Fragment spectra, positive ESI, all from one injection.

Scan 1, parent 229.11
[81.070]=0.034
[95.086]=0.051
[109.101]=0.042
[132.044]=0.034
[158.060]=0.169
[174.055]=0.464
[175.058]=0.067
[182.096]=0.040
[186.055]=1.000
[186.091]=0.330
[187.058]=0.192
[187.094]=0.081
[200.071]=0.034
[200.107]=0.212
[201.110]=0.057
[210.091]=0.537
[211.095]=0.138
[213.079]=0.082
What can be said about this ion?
Fragments with one fitting formula: 158.060 C10H8NO+, 95.086 C7H11+. Elutes at 3.9 min.

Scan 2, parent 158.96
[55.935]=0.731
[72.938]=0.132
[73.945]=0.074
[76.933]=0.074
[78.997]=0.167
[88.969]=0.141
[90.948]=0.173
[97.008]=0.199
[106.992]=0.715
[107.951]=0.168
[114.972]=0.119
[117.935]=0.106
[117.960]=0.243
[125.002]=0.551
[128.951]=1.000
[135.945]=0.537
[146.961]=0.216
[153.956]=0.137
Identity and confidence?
Likely inorganic or metal-containing ion. Estimated probability 0.80. Elutes at 3.8 min.

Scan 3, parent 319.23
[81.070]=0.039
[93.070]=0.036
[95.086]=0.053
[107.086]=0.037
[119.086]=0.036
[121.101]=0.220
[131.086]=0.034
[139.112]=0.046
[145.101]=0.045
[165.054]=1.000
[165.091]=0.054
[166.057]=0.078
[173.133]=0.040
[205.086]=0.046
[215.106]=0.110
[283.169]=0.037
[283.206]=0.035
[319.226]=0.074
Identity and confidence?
Fragments with one fitting formula: 95.086 C7H11+. Elutes at 3.8 min.

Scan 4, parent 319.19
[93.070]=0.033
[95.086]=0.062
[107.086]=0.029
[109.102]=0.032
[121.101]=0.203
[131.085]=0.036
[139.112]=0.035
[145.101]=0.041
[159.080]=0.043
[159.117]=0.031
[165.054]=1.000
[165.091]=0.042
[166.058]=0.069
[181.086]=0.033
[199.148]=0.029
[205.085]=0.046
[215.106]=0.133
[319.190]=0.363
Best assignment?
Fragments with one fitting formula: 121.101 C9H13+, 95.086 C7H11+. Elutes at 3.8 min.

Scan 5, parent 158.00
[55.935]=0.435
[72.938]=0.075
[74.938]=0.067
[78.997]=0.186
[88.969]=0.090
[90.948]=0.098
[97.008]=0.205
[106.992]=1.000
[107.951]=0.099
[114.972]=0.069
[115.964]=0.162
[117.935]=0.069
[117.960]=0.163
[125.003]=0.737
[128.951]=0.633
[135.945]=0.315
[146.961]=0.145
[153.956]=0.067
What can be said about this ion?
Likely inorganic or metal-containing ion. Estimated probability 0.80. Elutes at 3.9 min.

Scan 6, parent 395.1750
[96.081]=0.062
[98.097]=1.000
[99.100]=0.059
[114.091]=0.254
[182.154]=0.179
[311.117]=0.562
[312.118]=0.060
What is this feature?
Fragments with one fitting formula: 114.091 C6H12NO+, 98.097 C6H12N+, 96.081 C6H10N+. Elutes at 3.8 min.

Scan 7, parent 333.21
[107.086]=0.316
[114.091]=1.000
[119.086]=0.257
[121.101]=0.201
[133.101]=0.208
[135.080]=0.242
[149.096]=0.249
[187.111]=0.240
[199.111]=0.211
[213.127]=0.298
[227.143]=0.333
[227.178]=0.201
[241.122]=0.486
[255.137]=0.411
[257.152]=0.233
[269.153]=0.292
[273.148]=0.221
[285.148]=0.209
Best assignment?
Fragments with one fitting formula: 121.101 C9H13+, 119.086 C9H11+, 114.091 C6H12NO+, 107.086 C8H11+. Elutes at 3.8 min.

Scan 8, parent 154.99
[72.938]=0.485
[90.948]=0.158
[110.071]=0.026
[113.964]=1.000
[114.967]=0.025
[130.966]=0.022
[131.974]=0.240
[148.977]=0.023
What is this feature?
Likely inorganic or metal-containing ion. Estimated probability 0.80. Elutes at 3.8 min.

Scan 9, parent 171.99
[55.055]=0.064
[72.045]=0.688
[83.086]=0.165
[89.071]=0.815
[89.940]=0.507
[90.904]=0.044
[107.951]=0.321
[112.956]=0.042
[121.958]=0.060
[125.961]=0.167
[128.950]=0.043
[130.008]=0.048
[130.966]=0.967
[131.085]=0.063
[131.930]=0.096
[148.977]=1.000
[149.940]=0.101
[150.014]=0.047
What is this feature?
Likely inorganic or metal-containing ion. Estimated probability 0.80. Elutes at 3.8 min.

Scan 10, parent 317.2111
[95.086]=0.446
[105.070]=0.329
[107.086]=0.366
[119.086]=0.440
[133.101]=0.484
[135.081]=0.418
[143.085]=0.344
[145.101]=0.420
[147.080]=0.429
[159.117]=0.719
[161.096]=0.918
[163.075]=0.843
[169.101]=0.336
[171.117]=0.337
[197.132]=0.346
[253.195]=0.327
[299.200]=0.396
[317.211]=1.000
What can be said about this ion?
Fragments with one fitting formula: 171.117 C13H15+, 169.101 C13H13+, 159.117 C12H15+, 147.080 C10H11O+, 145.101 C11H13+, 143.085 C11H11+, 135.081 C9H11O+, 133.101 C10H13+, 119.086 C9H11+, 107.086 C8H11+, 105.070 C8H9+, 95.086 C7H11+. Elutes at 3.9 min.

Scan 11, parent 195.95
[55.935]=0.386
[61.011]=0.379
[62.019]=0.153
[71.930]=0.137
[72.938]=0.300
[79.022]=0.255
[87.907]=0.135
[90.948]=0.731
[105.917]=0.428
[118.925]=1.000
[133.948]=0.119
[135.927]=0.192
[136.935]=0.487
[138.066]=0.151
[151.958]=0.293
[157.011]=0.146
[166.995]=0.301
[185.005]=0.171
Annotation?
Likely inorganic or metal-containing ion. Estimated probability 0.80. Elutes at 3.8 min.

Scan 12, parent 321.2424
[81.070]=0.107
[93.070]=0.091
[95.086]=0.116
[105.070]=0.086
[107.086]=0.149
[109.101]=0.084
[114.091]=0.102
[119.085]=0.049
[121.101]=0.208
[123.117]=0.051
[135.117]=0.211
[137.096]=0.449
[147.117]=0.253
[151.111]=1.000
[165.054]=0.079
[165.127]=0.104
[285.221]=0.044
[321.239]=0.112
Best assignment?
Fragments with one fitting formula: 165.127 C11H17O+, 121.101 C9H13+, 114.091 C6H12NO+, 109.101 C8H13+, 107.086 C8H11+, 105.070 C8H9+, 95.086 C7H11+, 93.070 C7H9+, 81.070 C6H9+. Elutes at 3.8 min.

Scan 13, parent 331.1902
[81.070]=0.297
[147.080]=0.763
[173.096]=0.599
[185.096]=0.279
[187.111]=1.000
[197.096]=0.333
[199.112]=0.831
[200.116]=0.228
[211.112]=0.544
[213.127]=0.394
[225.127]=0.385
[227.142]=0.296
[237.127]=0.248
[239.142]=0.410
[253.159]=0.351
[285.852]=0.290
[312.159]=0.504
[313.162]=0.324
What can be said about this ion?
Fragments with one fitting formula: 147.080 C10H11O+, 81.070 C6H9+. Elutes at 3.8 min.

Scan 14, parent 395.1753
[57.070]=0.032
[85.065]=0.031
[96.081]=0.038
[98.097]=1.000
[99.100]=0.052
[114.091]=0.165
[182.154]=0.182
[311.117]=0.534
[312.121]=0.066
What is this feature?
Fragments with one fitting formula: 114.091 C6H12NO+, 98.097 C6H12N+. Elutes at 3.8 min.

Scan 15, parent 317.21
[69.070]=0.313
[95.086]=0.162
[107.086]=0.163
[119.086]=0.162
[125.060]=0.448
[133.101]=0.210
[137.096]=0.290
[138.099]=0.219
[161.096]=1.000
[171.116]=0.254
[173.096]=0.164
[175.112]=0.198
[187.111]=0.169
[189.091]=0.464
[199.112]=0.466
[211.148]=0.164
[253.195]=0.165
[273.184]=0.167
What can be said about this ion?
Fragments with one fitting formula: 161.096 C11H13O+, 137.096 C9H13O+, 133.101 C10H13+, 125.060 C7H9O2+, 119.086 C9H11+, 107.086 C8H11+, 95.086 C7H11+, 69.070 C5H9+. Elutes at 3.8 min.

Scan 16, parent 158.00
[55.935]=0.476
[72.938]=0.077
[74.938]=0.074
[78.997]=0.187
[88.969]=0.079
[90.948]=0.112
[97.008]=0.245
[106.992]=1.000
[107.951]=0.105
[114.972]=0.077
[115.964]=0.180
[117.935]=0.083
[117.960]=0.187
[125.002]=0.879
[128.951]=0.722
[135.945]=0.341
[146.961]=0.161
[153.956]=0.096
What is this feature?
Likely inorganic or metal-containing ion. Estimated probability 0.80. Elutes at 3.8 min.

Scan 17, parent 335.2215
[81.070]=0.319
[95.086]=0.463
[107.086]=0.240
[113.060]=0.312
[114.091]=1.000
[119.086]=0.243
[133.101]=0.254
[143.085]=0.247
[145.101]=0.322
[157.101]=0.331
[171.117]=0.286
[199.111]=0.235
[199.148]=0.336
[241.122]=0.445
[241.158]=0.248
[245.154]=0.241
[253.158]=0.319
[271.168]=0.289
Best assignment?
Fragments with one fitting formula: 157.101 C12H13+, 145.101 C11H13+, 133.101 C10H13+, 119.086 C9H11+, 114.091 C6H12NO+, 113.060 C6H9O2+, 107.086 C8H11+, 95.086 C7H11+, 81.070 C6H9+. Elutes at 3.8 min.

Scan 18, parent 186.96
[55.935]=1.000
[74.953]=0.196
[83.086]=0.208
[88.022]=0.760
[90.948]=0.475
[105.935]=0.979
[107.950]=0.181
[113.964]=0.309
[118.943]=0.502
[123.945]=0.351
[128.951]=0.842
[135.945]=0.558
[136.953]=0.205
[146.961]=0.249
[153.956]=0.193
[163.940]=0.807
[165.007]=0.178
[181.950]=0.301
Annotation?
Likely inorganic or metal-containing ion. Estimated probability 0.80. Elutes at 3.8 min.

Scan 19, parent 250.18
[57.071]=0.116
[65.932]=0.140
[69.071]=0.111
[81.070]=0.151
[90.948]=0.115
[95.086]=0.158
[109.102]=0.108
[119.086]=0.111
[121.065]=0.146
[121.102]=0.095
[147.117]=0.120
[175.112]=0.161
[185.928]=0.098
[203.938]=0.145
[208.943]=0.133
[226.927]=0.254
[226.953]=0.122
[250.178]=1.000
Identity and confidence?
Fragments with one fitting formula: 147.117 C11H15+, 121.102 C9H13+, 121.065 C8H9O+, 119.086 C9H11+, 109.102 C8H13+, 95.086 C7H11+, 81.070 C6H9+. Elutes at 3.9 min.

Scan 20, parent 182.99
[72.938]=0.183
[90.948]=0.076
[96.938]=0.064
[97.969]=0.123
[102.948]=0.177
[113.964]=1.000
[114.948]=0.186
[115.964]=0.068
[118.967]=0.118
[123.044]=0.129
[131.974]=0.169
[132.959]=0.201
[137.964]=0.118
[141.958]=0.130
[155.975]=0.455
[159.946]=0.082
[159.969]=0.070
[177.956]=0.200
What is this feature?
Likely inorganic or metal-containing ion. Estimated probability 0.80. Elutes at 3.8 min.

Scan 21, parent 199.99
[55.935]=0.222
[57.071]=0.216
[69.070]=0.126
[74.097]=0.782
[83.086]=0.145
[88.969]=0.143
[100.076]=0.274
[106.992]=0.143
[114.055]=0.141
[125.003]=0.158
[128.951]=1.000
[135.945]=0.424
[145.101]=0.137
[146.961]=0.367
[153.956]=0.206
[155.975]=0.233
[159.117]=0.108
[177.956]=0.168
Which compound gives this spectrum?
Likely iron adduct ion: FeC4H13O3Cl+. Estimated probability 0.94. Elutes at 3.8 min.

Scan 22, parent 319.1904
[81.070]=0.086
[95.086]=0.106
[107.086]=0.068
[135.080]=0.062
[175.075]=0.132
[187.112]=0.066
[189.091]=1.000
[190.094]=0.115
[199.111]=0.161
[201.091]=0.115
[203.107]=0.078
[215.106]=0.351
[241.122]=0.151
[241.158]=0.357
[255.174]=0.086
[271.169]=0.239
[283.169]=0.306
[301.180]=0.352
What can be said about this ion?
Fragments with one fitting formula: 135.080 C9H11O+, 107.086 C8H11+, 95.086 C7H11+, 81.070 C6H9+. Elutes at 3.9 min.

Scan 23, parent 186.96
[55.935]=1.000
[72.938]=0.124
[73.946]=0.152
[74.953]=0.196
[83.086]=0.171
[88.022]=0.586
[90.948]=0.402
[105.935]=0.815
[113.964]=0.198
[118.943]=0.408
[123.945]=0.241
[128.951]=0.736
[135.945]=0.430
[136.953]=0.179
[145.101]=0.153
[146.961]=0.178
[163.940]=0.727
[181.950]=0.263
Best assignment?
Likely inorganic or metal-containing ion. Estimated probability 0.80. Elutes at 3.9 min.

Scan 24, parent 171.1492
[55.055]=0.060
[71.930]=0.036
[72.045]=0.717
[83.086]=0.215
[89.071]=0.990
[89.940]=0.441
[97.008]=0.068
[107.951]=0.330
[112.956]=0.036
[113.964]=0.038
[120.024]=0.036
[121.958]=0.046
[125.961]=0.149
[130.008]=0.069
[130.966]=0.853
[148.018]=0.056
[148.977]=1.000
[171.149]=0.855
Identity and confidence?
Fragments with one fitting formula: 89.071 C3H9N2O+, 83.086 C6H11+, 72.045 C3H6NO+. Elutes at 3.8 min.

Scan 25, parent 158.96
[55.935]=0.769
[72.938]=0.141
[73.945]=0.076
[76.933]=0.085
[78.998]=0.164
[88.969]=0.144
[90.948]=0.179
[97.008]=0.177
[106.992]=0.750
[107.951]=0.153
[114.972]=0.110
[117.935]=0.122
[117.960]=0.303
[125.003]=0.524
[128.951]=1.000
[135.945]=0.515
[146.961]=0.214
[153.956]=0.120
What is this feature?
Likely inorganic or metal-containing ion. Estimated probability 0.80. Elutes at 3.9 min.

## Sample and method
Organism or sample type: Euphorbiaceae
Instrument: Q-Exactive Plus
Preparation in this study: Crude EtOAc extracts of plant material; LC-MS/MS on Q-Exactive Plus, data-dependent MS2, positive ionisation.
Setting: New Caledonia
Material: plant crude extract
Extract: ethyl acetate
Method: Q-Exactive Plus, ddMS2, positive mode
Project: New Caledonian Euphorbiaceae part2
